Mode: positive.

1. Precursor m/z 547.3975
tall [> 30 %] | 193.0131 [C9H5O5+]
medium [5–30 %] | 357.2464, 298.3442, 194.0180, 165.0172 [C8H5O4+], 84.0820, 71.0843, 69.0700 [C5H9+], 57.0708 [C4H9+]
short [≤ 5 %] | 478.2743, 324.2635, 282.2244, 250.0944, 166.0221, 137.0222, 67.0526, 55.0200
Call: Tentatively Tris(2-ethylhexyl)trimellitate, CCCCC(CC)COC(=O)c1ccc(C(=O)OCC(CC)CCCC)c(C(=O)OCC(CC)CCCC)c1 or a related isomer (C33H54O6, [M+H]+). A better scan would help confirm this. Elutes at 11.2 min.
Candidates for C33H54O6 [M+H]+, with the chance of each: Tris(2-ethylhexyl)trimellitate, CCCCC(CC)COC(=O)c1ccc(C(=O)OCC(CC)CCCC)c(C(=O)OCC(CC)CCCC)c1 0.53; trioctyl benzene-1,2,4-tricarboxylate, CCCCCCCCOC(=O)c1ccc(C(=O)OCCCCCCCC)c(C(=O)OCCCCCCCC)c1 0.15; none of these 0.32

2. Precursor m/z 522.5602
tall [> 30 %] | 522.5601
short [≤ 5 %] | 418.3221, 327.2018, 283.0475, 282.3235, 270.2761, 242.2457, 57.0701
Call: Best ion formula, uncertain: C35H72NO+. A better scan would help confirm this. Elutes at 11.2 min.

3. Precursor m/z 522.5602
tall [> 30 %] | 88.0754 [C4H10NO+], 57.0700 [C4H9+]
medium [5–30 %] | 340.3565 [C22H46NO+], 284.2944 [C18H38NO+], 270.2811, 183.1192, 159.1126, 144.0825, 119.0856, 114.0917 [C6H12NO+], 102.0910 [C5H12NO+], 97.0628, 95.0839, 86.1032, 85.1000, 72.0887, 71.0837, 71.0498 [C4H7O+], 58.0730, 55.0548 [C4H7+]
short [≤ 5 %] | 468.2332, 398.3738, 285.3028
Call: Best ion formula, uncertain: C35H72NO+. Elutes at 11.2 min.
Candidates for C35H71NO [M+H]+, with the chance of each: pentatriacontanamide, CCCCCCCCCCCCCCCCCCCCCCCCCCCCCCCCCCC(N)=O 0.13; none of these 0.87

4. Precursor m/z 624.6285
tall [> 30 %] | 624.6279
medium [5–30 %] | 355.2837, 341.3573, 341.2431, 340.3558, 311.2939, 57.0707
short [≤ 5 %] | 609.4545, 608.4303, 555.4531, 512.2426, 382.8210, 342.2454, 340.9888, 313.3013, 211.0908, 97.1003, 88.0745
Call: Best ion formula, uncertain: C40H82NO3+. Elutes at 11.2 min.

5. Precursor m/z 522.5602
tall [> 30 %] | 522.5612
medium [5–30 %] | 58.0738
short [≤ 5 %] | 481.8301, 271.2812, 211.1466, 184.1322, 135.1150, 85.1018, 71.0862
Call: Best ion formula, uncertain: C35H72NO+. A better scan would help confirm this. Elutes at 11.2 min.

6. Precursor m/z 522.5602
tall [> 30 %] | 522.5602 [C35H72NO+ (precursor)], 270.2781 [C17H36NO+]
medium [5–30 %] | 369.3876, 284.2933 [C18H38NO+], 271.2808, 88.0750 [C4H10NO+], 85.1003 [C6H13+], 71.0857 [C5H11+], 69.0701 [C5H9+], 57.0691 [C4H9+]
short [≤ 5 %] | 354.3735 [C23H48NO+], 312.9848, 298.3087 [C19H40NO+], 286.3074, 270.2448, 268.3016, 268.2049, 258.2775 [C16H36NO+], 241.1898, 139.1116 [C9H15O+], 116.1075 [C6H14NO+], 109.0997, 81.0699 [C6H9+], 74.0587, 67.0531
Call: Likely formula C35H71NO ([M+H]+, ion C35H72NO+). Elutes at 11.2 min.
Candidates for C35H71NO [M+H]+, with the chance of each: N-octadecylheptadecanamide, CCCCCCCCCCCCCCCCCCNC(=O)CCCCCCCCCCCCCCCC 0.17; N-heptadecyloctadecanamide, CCCCCCCCCCCCCCCCCNC(=O)CCCCCCCCCCCCCCCCC 0.05; none of these 0.78

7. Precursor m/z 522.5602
tall [> 30 %] | 88.0751 [C4H10NO+], 57.0702 [C4H9+]
medium [5–30 %] | 277.9993, 270.2811, 195.1380, 172.1724, 152.1416, 128.1084, 111.1150, 105.0710, 102.0935, 93.0721, 85.1010 [C6H13+], 81.0691 [C6H9+], 71.0853 [C5H11+], 71.0487 [C4H7O+], 69.0701 [C5H9+], 58.0730, 58.0654 [C3H8N+]
short [≤ 5 %] | 522.5541, 369.3289, 284.2346, 271.1345, 176.1482, 161.0939, 95.0835, 70.0732, 55.0546
Call: Best ion formula, uncertain: C35H72NO+. Elutes at 11.2 min.
Candidates for C35H71NO [M+H]+, with the chance of each: pentatriacontanamide, CCCCCCCCCCCCCCCCCCCCCCCCCCCCCCCCCCC(N)=O 0.13; none of these 0.87

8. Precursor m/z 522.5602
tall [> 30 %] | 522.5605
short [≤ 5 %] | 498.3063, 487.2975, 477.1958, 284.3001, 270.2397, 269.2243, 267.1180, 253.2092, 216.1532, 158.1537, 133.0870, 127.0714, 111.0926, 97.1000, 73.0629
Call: Best ion formula, uncertain: C35H72NO+. A better scan would help confirm this. Elutes at 11.3 min.

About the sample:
Species: Tunicata
MS platform: 6545 Q-TOF LC/MS
Preparation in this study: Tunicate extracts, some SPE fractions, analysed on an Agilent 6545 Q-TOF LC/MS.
Method: Agilent 6545 Q-TOF LC/MS
Material: tunicate
Title: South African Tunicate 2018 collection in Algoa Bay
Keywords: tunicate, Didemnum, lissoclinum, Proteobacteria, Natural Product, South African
